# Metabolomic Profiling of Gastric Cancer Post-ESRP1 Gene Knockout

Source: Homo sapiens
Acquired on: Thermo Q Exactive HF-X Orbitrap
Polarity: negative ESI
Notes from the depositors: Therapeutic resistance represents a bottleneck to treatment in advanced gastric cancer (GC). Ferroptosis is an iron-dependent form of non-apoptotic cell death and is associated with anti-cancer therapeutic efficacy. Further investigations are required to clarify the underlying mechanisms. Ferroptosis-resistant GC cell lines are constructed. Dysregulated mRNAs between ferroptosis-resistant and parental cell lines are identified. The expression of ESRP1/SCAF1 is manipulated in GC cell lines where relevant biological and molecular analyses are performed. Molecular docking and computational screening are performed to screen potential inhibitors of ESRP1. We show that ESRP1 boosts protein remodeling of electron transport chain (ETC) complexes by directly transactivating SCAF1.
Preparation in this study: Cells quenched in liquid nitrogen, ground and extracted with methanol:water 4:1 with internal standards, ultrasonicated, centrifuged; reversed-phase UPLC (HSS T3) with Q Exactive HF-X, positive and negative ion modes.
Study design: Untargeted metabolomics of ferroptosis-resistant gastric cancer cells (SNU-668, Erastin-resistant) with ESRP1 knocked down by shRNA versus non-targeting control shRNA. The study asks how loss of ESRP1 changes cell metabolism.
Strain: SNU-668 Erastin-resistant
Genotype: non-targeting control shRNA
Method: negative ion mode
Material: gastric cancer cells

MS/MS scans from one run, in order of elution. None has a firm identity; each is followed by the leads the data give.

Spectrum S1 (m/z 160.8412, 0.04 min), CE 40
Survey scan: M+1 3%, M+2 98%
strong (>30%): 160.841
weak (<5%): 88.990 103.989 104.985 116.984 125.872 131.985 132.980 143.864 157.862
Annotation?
Reads as inorganic or metal-containing ion.

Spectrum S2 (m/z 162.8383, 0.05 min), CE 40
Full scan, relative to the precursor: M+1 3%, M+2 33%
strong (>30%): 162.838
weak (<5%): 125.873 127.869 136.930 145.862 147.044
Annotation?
Reads as inorganic or metal-containing ion.

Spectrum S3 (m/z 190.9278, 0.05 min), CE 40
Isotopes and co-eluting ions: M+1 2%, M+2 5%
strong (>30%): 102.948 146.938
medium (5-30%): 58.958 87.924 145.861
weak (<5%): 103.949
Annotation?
Reads as inorganic or metal-containing ion.

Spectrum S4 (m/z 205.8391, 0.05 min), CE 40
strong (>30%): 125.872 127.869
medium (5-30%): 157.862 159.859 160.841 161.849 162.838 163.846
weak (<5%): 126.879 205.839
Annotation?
Reads as inorganic or metal-containing ion.

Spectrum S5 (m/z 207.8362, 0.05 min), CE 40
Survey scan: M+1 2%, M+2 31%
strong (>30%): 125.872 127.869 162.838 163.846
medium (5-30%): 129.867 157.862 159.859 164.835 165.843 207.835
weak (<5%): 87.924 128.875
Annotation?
Reads as inorganic or metal-containing ion.

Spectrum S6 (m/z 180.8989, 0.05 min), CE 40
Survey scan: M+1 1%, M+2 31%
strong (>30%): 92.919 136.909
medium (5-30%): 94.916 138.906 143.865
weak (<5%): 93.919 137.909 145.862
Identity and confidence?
Reads as inorganic or metal-containing ion.

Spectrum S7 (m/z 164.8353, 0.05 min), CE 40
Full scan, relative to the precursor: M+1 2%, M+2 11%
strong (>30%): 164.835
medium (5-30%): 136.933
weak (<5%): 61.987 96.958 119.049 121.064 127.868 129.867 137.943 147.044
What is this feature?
Reads as inorganic or metal-containing ion.

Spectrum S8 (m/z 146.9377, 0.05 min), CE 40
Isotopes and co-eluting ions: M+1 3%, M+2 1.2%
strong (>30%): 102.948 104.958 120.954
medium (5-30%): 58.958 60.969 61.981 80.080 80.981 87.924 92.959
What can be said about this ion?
Reads as inorganic or metal-containing ion.

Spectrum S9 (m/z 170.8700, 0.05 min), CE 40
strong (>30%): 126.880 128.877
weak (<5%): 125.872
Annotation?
Reads as inorganic or metal-containing ion.

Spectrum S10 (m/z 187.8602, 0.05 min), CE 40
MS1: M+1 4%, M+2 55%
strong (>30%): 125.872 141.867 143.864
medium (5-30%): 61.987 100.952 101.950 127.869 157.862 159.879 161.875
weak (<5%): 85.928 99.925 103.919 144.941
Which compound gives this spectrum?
Reads as inorganic or metal-containing ion.

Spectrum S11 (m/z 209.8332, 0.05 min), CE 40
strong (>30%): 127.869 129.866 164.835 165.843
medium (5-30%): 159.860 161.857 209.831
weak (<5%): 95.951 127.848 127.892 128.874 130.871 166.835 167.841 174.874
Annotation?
Reads as inorganic or metal-containing ion.

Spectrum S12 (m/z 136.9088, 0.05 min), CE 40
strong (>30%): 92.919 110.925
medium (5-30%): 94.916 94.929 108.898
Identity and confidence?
Reads as inorganic or metal-containing ion.

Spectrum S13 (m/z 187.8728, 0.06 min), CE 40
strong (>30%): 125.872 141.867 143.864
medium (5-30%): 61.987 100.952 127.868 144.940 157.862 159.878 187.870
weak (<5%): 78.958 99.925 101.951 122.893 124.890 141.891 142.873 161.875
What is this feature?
Reads as inorganic or metal-containing ion. The spectrum may be mixed.

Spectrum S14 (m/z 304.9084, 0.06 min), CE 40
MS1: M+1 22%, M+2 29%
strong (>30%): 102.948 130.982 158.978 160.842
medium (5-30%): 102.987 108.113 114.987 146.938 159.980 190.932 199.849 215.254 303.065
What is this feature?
Reads as inorganic or metal-containing ion.

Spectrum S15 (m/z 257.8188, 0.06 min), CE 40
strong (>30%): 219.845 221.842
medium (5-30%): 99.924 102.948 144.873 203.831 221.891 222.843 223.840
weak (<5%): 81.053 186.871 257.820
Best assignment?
Reads as inorganic or metal-containing ion.
